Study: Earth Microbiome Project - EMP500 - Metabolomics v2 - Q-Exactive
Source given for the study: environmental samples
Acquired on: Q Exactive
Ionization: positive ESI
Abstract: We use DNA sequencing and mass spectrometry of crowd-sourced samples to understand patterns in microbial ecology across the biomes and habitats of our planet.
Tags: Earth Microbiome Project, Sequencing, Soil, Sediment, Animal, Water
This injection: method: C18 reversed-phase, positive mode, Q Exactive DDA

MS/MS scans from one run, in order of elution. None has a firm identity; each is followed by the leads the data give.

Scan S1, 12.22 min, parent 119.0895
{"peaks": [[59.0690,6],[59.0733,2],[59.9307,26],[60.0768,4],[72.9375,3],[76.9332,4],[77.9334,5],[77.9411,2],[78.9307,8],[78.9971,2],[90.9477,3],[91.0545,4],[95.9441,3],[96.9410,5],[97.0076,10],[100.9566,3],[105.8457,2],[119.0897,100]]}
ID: Losses from the precursor: C2H4O2 to 59.0690.

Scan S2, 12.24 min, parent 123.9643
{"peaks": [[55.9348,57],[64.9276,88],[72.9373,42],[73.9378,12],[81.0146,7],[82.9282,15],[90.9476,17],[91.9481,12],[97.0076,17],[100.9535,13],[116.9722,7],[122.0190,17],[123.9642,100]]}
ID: Likely inorganic or metal-containing ion. Estimated probability 0.80.

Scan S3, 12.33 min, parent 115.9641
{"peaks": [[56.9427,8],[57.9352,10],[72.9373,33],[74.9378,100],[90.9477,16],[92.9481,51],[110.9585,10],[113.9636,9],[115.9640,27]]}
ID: Likely inorganic or metal-containing ion. Estimated probability 0.80.
